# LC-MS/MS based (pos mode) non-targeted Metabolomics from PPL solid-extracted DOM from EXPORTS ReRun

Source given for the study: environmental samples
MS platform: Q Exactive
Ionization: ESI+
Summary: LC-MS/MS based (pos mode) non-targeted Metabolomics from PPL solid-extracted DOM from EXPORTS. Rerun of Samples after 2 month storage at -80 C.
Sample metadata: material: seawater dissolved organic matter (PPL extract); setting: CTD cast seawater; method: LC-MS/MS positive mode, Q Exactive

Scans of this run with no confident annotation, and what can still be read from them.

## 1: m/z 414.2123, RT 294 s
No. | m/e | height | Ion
1 | 57.071 | 113 | C4H9+
2 | 74.097 | 999 | 
3 | 215.167 | 64 | 
4 | 220.258 | 49 | 
5 | 333.132 | 34 | 
Annotation?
Tentative composition C20H32NO8+. This scan alone may not settle the call.

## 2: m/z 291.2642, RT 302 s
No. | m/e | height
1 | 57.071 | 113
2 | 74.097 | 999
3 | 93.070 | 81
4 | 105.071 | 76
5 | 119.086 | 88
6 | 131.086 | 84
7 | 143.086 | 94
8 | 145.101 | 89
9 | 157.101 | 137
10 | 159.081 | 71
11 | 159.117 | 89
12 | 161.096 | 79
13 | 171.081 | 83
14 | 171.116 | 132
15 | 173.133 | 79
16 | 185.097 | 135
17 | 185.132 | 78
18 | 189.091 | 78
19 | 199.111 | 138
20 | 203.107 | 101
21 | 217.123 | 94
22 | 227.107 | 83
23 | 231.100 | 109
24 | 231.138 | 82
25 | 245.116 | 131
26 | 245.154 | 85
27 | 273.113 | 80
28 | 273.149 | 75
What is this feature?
By mass alone: 74.097 C4H12N+. Formula candidates: C15H35N2O3+, score 0.10. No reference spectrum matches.

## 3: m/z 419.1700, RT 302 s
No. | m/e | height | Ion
1 | 57.071 | 231 | C4H9+
2 | 71.086 | 287 | C5H11+
3 | 74.097 | 999 | 
4 | 83.050 | 155 | C5H7O+
5 | 93.071 | 155 | C7H9+
6 | 149.024 | 162 | C8H5O3+
7 | 157.101 | 134 | C12H13+
8 | 159.080 | 147 | C11H11O+
9 | 161.096 | 147 | C11H13O+
10 | 185.096 | 145 | C13H13O+
11 | 209.132 | 140 | 
12 | 223.112 | 141 | C16H15O+
13 | 223.211 | 140 | 
14 | 227.106 | 146 | C15H15O2+
15 | 239.107 | 146 | C16H15O2+
16 | 253.122 | 217 | 
17 | 281.119 | 137 | 
18 | 281.155 | 165 | C19H21O2+
19 | 283.135 | 154 | 
20 | 285.149 | 140 | C18H21O3+
21 | 291.137 | 133 | 
22 | 295.133 | 135 | C19H19O3+
23 | 309.148 | 143 | 
24 | 313.144 | 196 | C19H21O4+
25 | 327.160 | 156 | C20H23O4+
26 | 355.153 | 131 | 
27 | 383.148 | 149 | 
28 | 401.160 | 219 | C22H25O7+
Annotation?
Ion C22H27O8+, likely [M+H]+ of C22H26O8; structure open.

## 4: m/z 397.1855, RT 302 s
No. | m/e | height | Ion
1 | 57.071 | 146 | C4H9+
2 | 59.050 | 597 | C3H7O+
3 | 74.097 | 999 | 
4 | 75.100 | 135 | 
5 | 83.050 | 110 | C5H7O+
6 | 89.060 | 154 | C4H9O2+
7 | 109.065 | 98 | C7H9O+
8 | 119.086 | 101 | C9H11+
9 | 145.102 | 109 | C11H13+
10 | 157.101 | 129 | C12H13+
11 | 159.081 | 108 | C11H11O+
12 | 159.117 | 123 | C12H15+
13 | 161.096 | 120 | C11H13O+
14 | 171.117 | 97 | C13H15+
15 | 173.097 | 108 | C12H13O+
16 | 177.090 | 133 | 
17 | 189.091 | 103 | C12H13O2+
18 | 199.111 | 114 | 
19 | 203.107 | 111 | C13H15O2+
20 | 205.086 | 94 | C12H13O3+
21 | 211.113 | 101 | C15H15O+
22 | 217.123 | 108 | C14H17O2+
23 | 219.781 | 140 | 
24 | 227.106 | 122 | 
25 | 269.118 | 96 | C17H17O3+
26 | 269.153 | 122 | 
27 | 315.159 | 114 | C19H23O4+
28 | 343.154 | 96 | C20H23O5+
What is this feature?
Tentative composition C20H29O8+.

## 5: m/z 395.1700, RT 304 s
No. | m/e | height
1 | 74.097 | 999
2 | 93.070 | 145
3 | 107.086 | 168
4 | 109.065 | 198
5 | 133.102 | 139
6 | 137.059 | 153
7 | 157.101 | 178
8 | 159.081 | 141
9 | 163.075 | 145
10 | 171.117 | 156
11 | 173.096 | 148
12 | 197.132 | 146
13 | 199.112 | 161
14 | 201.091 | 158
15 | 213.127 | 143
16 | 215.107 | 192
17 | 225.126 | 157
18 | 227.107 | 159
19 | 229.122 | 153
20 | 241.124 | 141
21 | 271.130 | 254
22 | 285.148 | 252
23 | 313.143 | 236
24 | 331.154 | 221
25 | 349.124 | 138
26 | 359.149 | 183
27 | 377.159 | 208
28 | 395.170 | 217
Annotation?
Ion C20H27O8+, likely [M+H]+ of C20H26O8; structure open.

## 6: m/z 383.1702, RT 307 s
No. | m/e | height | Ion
1 | 57.071 | 146 | C4H9+
2 | 74.097 | 999 | 
3 | 75.100 | 132 | 
4 | 83.050 | 179 | C5H7O+
5 | 107.086 | 192 | C8H11+
6 | 123.080 | 167 | C8H11O+
7 | 133.101 | 143 | C10H13+
8 | 145.101 | 152 | C11H13+
9 | 149.096 | 165 | C10H13O+
10 | 157.102 | 178 | C12H13+
11 | 159.081 | 138 | C11H11O+
12 | 171.117 | 150 | C13H15+
13 | 173.096 | 216 | C12H13O+
14 | 175.075 | 125 | C11H11O2+
15 | 185.096 | 140 | C13H13O+
16 | 185.133 | 129 | C14H17+
17 | 187.112 | 127 | C13H15O+
18 | 191.107 | 193 | C12H15O2+
19 | 199.112 | 147 | C14H15O+
20 | 201.092 | 135 | C13H13O2+
21 | 203.106 | 130 | 
22 | 213.127 | 138 | 
23 | 215.106 | 143 | 
24 | 218.217 | 362 | 
25 | 219.102 | 136 | C13H15O3+
26 | 259.133 | 127 | C16H19O3+
27 | 301.143 | 167 | 
28 | 319.155 | 233 | C18H23O5+
What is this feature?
Ion C19H27O8+, likely [M+H]+ of C19H26O8; structure open.

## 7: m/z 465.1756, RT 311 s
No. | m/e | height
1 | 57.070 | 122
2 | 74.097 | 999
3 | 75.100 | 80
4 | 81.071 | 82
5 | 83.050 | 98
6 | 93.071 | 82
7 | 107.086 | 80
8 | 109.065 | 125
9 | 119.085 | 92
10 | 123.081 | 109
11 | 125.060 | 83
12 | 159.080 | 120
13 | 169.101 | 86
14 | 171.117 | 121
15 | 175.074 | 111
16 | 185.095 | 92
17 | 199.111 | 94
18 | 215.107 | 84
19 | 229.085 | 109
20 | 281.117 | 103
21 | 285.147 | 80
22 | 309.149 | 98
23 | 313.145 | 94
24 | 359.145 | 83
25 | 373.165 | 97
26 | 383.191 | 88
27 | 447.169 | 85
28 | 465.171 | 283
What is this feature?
By mass alone: 171.117 C13H15+, 125.060 C7H9O2+, 123.081 C8H11O+, 109.065 C7H9O+, 107.086 C8H11+, 93.071 C7H9+, 83.050 C5H7O+, 81.071 C6H9+, 74.097 C4H12N+, 57.070 C4H9+. No confident formula. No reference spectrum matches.

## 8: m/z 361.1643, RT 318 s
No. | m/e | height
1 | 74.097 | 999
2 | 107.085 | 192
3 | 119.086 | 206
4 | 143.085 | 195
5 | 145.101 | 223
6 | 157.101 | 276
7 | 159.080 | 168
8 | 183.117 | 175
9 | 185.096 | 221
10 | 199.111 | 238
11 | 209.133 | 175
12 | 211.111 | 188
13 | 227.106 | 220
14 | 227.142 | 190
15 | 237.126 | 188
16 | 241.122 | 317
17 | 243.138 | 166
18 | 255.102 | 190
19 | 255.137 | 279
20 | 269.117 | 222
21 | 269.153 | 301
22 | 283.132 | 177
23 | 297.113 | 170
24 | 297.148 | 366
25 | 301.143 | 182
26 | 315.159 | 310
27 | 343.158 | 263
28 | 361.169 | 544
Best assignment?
Mass differences fit C2H4O2 to 301.143, CH2O2 + H2O to 297.148, C6H10O5 to 199.111. By mass alone: 119.086 C9H11+, 74.097 C4H12N+. No confident formula. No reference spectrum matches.

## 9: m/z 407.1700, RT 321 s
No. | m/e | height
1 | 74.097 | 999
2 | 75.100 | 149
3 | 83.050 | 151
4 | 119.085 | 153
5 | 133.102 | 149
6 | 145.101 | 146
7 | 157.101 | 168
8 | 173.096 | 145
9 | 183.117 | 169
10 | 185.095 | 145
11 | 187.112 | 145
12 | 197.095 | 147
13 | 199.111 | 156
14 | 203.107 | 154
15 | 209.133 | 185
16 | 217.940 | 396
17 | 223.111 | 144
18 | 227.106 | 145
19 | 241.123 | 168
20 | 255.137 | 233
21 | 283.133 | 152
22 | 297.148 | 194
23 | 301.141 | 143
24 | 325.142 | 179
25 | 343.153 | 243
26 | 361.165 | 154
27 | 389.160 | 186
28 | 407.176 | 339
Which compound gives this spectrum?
Composition C21H27O8+; not identified further. This scan alone may not settle the call.

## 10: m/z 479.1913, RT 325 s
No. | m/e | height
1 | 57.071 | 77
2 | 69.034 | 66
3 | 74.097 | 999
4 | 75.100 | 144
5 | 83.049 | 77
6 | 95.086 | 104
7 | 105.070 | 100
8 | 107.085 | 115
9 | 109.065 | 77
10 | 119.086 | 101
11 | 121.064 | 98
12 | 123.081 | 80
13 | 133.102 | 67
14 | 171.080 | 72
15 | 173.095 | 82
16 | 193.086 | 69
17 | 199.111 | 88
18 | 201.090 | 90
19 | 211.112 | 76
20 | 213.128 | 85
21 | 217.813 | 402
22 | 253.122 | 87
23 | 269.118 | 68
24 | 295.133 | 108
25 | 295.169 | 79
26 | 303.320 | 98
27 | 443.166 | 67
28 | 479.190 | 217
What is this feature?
By mass alone: 133.102 C10H13+, 123.081 C8H11O+, 119.086 C9H11+, 109.065 C7H9O+, 107.085 C8H11+, 105.070 C8H9+, 95.086 C7H11+, 83.049 C5H7O+, 74.097 C4H12N+, 69.034 C4H5O+, 57.071 C4H9+. No confident formula. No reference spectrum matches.

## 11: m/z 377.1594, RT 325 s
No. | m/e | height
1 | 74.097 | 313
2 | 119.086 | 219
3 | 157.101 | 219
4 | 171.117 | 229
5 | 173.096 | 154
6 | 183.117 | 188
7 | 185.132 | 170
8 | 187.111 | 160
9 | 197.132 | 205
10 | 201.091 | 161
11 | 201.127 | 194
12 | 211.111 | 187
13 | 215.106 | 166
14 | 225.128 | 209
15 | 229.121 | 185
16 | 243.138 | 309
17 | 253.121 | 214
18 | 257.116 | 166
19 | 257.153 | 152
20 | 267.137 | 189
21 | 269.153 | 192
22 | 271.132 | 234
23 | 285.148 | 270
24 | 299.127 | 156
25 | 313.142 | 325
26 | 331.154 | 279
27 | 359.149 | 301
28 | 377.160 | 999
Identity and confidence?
Ion C20H25O7+, likely [M+H]+ of C20H24O7; structure open.

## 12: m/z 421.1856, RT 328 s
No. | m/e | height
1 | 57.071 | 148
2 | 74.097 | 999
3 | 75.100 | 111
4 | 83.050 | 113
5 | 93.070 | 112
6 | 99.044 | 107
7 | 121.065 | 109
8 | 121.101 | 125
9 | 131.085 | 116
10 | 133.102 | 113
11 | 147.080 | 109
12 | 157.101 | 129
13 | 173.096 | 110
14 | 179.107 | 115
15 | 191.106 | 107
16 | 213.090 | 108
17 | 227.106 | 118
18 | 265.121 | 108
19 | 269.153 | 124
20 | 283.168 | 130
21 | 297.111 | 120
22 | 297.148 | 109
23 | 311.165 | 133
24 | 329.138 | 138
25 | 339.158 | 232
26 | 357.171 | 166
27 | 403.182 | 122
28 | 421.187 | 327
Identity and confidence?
Tentative composition C22H29O8+. This ion alone may not settle the call.

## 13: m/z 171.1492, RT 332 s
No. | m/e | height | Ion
1 | 55.055 | 107 | C4H7+
2 | 72.045 | 945 | C3H6NO+
3 | 83.086 | 286 | C6H11+
4 | 88.908 | 58 | 
5 | 89.071 | 999 | C3H9N2O+
6 | 128.062 | 60 | 
7 | 129.070 | 38 | 
8 | 129.934 | 32 | 
9 | 143.086 | 157 | 
10 | 147.945 | 89 | 
11 | 148.977 | 67 | 
12 | 156.093 | 330 | 
13 | 171.149 | 948 | C9H19N2O+ (precursor)
Which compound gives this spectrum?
[M+H]+ of C9H18N2O; best candidate, uncertain: 3-Cyclohexyl-1,1-dimethylurea, CN(C)C(=O)NC1CCCCC1.
Possible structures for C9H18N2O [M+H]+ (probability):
  3-Cyclohexyl-1,1-dimethylurea, CN(C)C(=O)NC1CCCCC1 54%
  none of these 46%

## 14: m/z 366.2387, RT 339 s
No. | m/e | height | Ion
1 | 57.071 | 103 | C4H9+
2 | 74.097 | 999 | C4H12N+
3 | 105.034 | 130 | C7H5O+
4 | 191.070 | 224 | C11H11O3+
5 | 276.123 | 45 | 
What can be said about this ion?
Tentative composition C19H32N3O4+. This ion alone may not settle the call.

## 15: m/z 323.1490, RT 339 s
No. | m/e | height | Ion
1 | 59.050 | 999 | C3H7O+
2 | 74.097 | 183 | 
3 | 83.050 | 203 | C5H7O+
4 | 107.086 | 188 | C8H11+
5 | 109.065 | 216 | C7H9O+
6 | 119.086 | 238 | C9H11+
7 | 123.080 | 187 | C8H11O+
8 | 133.101 | 268 | C10H13+
9 | 135.080 | 175 | C9H11O+
10 | 145.101 | 273 | C11H13+
11 | 157.101 | 175 | C12H13+
12 | 159.117 | 215 | C12H15+
13 | 161.096 | 200 | C11H13O+
14 | 171.116 | 258 | C13H15+
15 | 173.132 | 280 | C13H17+
16 | 175.112 | 217 | C12H15O+
17 | 189.091 | 195 | C12H13O2+
18 | 199.111 | 198 | C14H15O+
19 | 203.106 | 247 | 
20 | 213.127 | 244 | 
21 | 217.122 | 324 | C14H17O2+
22 | 219.232 | 202 | 
23 | 231.138 | 366 | C15H19O2+
24 | 245.117 | 225 | 
25 | 259.133 | 358 | 
26 | 277.144 | 264 | C16H21O4+
27 | 305.137 | 184 | 
28 | 323.153 | 260 | C17H23O6+ (precursor)
What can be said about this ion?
Ion C17H23O6+, likely [M+H]+ of C17H22O6; structure open.

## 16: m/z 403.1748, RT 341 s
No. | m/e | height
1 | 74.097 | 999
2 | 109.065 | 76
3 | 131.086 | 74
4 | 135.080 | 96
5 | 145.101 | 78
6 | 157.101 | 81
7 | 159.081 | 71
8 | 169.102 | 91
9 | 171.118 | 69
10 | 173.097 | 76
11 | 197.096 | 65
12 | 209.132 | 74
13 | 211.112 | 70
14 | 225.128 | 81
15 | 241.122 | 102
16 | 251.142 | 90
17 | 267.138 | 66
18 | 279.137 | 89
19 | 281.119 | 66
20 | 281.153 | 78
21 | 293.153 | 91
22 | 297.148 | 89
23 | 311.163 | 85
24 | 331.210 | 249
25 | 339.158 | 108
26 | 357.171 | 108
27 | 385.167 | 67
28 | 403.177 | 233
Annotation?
Tentative composition C22H27O7+. Some main peaks are unassigned, so the spectrum may be mixed.

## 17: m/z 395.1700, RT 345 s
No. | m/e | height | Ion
1 | 57.071 | 156 | C4H9+
2 | 74.097 | 999 | 
3 | 75.101 | 165 | 
4 | 81.070 | 143 | C6H9+
5 | 83.050 | 133 | C5H7O+
6 | 107.086 | 140 | C8H11+
7 | 109.065 | 163 | C7H9O+
8 | 119.086 | 128 | C9H11+
9 | 121.101 | 131 | C9H13+
10 | 123.081 | 137 | C8H11O+
11 | 145.102 | 145 | C11H13+
12 | 161.096 | 124 | C11H13O+
13 | 171.118 | 144 | C13H15+
14 | 175.111 | 143 | 
15 | 209.133 | 119 | C16H17+
16 | 211.112 | 120 | C15H15O+
17 | 217.984 | 313 | 
18 | 229.122 | 166 | 
19 | 257.118 | 144 | C16H17O3+
20 | 267.137 | 122 | 
21 | 271.133 | 168 | 
22 | 285.149 | 187 | C18H21O3+
23 | 299.128 | 125 | C18H19O4+
24 | 313.144 | 159 | C19H21O4+
25 | 331.155 | 179 | C19H23O5+
26 | 359.149 | 142 | 
27 | 377.164 | 142 | 
28 | 395.173 | 144 | C20H27O8+ (precursor)
Identity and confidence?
Ion C20H27O8+, likely [M+H]+ of C20H26O8; structure open.
Possible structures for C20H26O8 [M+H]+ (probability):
  Glaucarubolone, CC1=CC(=O)C(O)C2(C)C1CC1OC(=O)C(O)C3C(C)C(O)C4(O)OCC13C42 13%
  CC1=CC(=O)CC2(C)C1CC1OC(=O)C(O)C3(O)C4(C)OCC13C2C(O)C4O 3%
  none of these 84%

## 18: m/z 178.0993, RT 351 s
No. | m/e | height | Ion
1 | 55.019 | 92 | C3H3O+
2 | 55.055 | 619 | C4H7+
3 | 57.071 | 312 | C4H9+
4 | 58.066 | 28 | 
5 | 67.055 | 42 | C5H7+
6 | 69.034 | 75 | C4H5O+
7 | 69.071 | 107 | C5H9+
8 | 72.045 | 54 | C3H6NO+
9 | 79.055 | 61 | C6H7+
10 | 81.070 | 73 | C6H9+
11 | 83.050 | 45 | C5H7O+
12 | 83.086 | 855 | C6H11+
13 | 86.061 | 174 | C4H8NO+
14 | 88.076 | 40 | C4H10NO+
15 | 97.102 | 843 | C7H13+
16 | 100.076 | 122 | C5H10NO+
17 | 100.112 | 137 | C6H14N+
18 | 107.086 | 118 | 
19 | 124.112 | 26 | 
20 | 125.096 | 328 | 
21 | 142.123 | 111 | C8H16NO+
22 | 178.099 | 999 | C8H17ClNO+ (precursor)
Which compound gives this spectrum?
Ion C8H17ClNO+, likely [M+H]+ of C8H16ClNO; structure open.
Possible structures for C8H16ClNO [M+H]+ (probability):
  8-chlorooctanamide, NC(=O)CCCCCCCCl 34%
  3-chlorooctanamide, CCCCCC(Cl)CC(N)=O 6%
  none of these 60%

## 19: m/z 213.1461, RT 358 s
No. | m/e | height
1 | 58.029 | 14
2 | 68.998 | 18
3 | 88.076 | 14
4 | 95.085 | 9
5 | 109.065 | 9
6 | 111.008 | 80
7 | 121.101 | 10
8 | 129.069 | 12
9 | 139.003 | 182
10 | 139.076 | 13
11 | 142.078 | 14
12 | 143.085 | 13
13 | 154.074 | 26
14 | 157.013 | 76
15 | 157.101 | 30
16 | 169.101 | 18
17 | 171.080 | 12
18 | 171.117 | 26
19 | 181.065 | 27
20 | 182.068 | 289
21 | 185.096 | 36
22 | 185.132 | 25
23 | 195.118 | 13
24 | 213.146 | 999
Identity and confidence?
Composition C10H22NaO3+; not identified further. This ion alone may not settle the call.
